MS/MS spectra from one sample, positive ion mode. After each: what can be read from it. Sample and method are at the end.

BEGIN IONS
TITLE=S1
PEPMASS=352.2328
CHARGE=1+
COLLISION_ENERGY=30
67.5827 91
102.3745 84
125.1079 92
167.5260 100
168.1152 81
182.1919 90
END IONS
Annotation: Ion formula probably C16H34NO7+. This ion alone may not settle the call. Some main peaks are unassigned, so the spectrum may be mixed. Retention 656 s.

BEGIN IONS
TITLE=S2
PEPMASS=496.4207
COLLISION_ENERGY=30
71.0035 42
89.0593 100
98.0638 43
99.0439 47 C5H7O2+
133.0854 79
177.0548 45
END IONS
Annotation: C26H58NO7+; most likely C26H54O7 as [M+NH4]+. No structure assigned. A better scan would help confirm this. Confidence 0.92. The spectrum may be mixed. Retention 656 s.
Ranked candidates for C26H54O7 [M+NH4]+: 3,6,9,12,15,18-Hexaoxadotriacontan-1-ol, CCCCCCCCCCCCCCOCCOCCOCCOCCOCCOCCO, p=0.42; not listed, p=0.58

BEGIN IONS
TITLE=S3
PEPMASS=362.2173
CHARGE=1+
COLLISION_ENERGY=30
71.0534 59
97.0643 77 C6H9O+
99.0440 100 C5H7O2+
113.0592 60 C6H9O2+
END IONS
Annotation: C17H32NO7+; most likely C17H28O7 as [M+NH4]+. No structure assigned. Confidence 0.72. Retention 657 s.
Ranked candidates for C17H28O7 [M+NH4]+: [6-oxo-6-(2-prop-2-enoyloxyethoxy)hexyl] 6-hydroxyhexanoate, C=CC(=O)OCCOC(=O)CCCCCOC(=O)CCCCCO, p=0.48; not listed, p=0.52

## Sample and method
Sample origin: Caenorhabditis elegans
Acquired on: Thermo Orbitrap ID-X Tribrid
Medium: NGM plates with OP50, 51 mM NaCl
Material: whole worms (day 1 adults)
Method: positive mode lipidomics, C18
Genotype: wild type
Time: day 1 adult
This injection: sample source: C.Elegans tissue
Title: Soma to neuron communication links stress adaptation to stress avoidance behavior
